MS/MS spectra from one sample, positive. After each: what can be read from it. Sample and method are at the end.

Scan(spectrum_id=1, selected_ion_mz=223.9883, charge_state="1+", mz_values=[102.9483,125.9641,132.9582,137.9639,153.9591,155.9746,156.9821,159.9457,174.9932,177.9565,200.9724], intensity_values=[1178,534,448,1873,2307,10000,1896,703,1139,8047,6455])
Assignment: Likely inorganic or metal-containing ion. Estimated probability 0.80. RT 8.8 min.

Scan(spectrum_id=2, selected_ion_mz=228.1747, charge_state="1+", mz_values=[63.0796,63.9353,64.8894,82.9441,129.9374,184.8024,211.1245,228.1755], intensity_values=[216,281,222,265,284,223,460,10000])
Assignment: Ion formula probably C16H22N+. A better scan would help confirm this. RT 8.8 min.

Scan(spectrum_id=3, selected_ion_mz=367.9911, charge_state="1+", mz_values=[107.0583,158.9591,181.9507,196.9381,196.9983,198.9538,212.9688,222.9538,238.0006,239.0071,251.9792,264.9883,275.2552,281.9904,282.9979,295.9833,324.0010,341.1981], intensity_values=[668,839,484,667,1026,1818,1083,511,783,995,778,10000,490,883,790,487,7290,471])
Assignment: Probably not a sample metabolite as such: iron adduct ion, FeC9H14NO11+. Estimated probability 0.80. RT 8.7 min.

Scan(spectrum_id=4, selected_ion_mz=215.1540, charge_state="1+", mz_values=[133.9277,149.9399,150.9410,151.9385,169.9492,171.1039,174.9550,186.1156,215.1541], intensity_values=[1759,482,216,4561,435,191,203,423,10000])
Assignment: Likely inorganic or metal-containing ion. Estimated probability 0.80. RT 8.7 min.

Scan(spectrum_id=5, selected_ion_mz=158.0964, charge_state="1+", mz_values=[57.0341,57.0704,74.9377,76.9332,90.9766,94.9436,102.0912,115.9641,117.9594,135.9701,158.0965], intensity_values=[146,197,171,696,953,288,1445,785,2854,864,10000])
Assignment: Likely inorganic or metal-containing ion. A better scan would help confirm this. Estimated probability 0.78. RT 8.7 min.

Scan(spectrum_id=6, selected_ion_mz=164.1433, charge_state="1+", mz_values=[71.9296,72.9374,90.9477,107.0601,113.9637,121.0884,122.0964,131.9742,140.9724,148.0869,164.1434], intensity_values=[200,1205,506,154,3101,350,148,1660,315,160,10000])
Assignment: Likely inorganic or metal-containing ion. Estimated probability 0.80. RT 8.7 min.

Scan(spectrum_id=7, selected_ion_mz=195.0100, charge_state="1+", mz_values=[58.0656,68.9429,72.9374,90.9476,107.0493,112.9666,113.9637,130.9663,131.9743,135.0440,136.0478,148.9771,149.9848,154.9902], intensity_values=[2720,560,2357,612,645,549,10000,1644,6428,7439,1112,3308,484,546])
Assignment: Likely inorganic or metal-containing ion. Estimated probability 0.80. RT 8.8 min.

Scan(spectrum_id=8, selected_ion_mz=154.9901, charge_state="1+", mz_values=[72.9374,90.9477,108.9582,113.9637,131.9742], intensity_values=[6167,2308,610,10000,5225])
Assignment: Likely inorganic or metal-containing ion. Estimated probability 0.80. RT 8.9 min.

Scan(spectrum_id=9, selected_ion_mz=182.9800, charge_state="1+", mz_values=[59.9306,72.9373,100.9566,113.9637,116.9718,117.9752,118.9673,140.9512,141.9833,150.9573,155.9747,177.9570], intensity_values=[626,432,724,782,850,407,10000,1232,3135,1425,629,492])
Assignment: Likely inorganic or metal-containing ion. Estimated probability 0.80. RT 8.8 min.

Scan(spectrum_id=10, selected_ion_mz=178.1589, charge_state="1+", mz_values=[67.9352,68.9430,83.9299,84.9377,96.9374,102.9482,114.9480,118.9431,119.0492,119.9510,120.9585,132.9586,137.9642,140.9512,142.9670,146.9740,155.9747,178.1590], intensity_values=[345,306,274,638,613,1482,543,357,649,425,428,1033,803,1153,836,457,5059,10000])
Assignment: Likely inorganic or metal-containing ion. A better scan would help confirm this. Estimated probability 0.78. RT 8.7 min.

Scan(spectrum_id=11, selected_ion_mz=140.1432, charge_state="1+", mz_values=[55.0547,57.9352,58.0656,74.0967,81.0701,83.0856,84.0809,98.9612,116.9719,123.1167,140.1433], intensity_values=[367,734,544,692,217,4060,1290,237,4089,1342,10000], annotation=["C4H7+ loss of C5H11N","","C3H8N+ loss of C6H10","C4H12N+ loss of C5H6","C6H9+ loss of C3H9N","C6H11+ loss of C3H7N","C5H10N+ loss of C4H8","","","C9H15+ loss of NH3","C9H18N+ precursor"])
Assignment: C9H18N+; most likely C9H17N as [M+H]+. No structure assigned. Estimated probability 0.91. RT 8.7 min.
Possible structures for C9H17N [M+H]+ (probability): 2,4,4,5,5-pentamethyl-3H-pyrrole, CC1=NC(C)(C)C(C)(C)C1, p=9%; 2,2,4,6-tetramethyl-3,4-dihydro-1H-pyridine, CC1=CC(C)CC(C)(C)N1, p=7%; 2,6-dimethylhept-5-en-1-imine, CC(C)=CCCC(C)C=N, p=3%; other, p=81%

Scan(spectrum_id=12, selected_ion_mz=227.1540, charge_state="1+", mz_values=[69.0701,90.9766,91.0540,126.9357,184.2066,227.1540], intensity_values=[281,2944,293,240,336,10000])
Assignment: Not annotated. RT 8.7 min.

Scan(spectrum_id=13, selected_ion_mz=194.1173, charge_state="1+", mz_values=[58.0656,107.0488,111.9682,112.9665,129.9790,130.9663,135.0440,136.0473,148.9770,194.1174], intensity_values=[1986,355,799,276,502,826,6494,267,1638,10000], annotation=["C3H8N+","C7H7O+ loss of C4H9NO","","","","","C8H7O2+ loss of C3H9N","","","C11H16NO2+ precursor"])
Assignment: [M]+ of C11H16NO2; best candidate, uncertain: (4-carboxyphenyl)methyl-trimethylazanium, C[N+](C)(C)Cc1ccc(C(=O)O)cc1. Estimated probability 0.53. RT 8.7 min.
Possible structures for C11H16NO2 [M]+ (probability): (4-carboxyphenyl)methyl-trimethylazanium, C[N+](C)(C)Cc1ccc(C(=O)O)cc1, p=53%; other, p=47%

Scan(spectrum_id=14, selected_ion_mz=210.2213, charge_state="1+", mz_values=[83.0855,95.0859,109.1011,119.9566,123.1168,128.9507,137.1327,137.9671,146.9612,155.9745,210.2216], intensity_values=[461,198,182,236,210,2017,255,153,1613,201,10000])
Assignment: Unknown. RT 8.7 min.

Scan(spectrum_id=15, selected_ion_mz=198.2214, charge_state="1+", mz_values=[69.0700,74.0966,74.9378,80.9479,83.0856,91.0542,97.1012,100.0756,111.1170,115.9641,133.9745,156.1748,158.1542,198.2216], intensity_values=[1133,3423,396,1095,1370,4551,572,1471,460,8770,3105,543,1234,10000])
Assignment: C13H28N+; most likely C13H27N as [M+H]+. No structure assigned. RT 8.9 min.

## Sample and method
Organism or sample type: Rattus norvegicus
Mass spectrometer: Q Exactive
Preparation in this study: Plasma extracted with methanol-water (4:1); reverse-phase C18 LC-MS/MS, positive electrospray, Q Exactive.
Strain: Sprague-Dawley
Latitude and longitude as deposited: 40.10 N, 102.50 W
Extract: methanol-water (4:1)
Material: blood plasma
Treatment: control diet
Light cycle: circadian disruption
Time: day 60
Method: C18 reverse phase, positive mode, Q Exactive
Dataset: ONR Primary - Rat - plasma
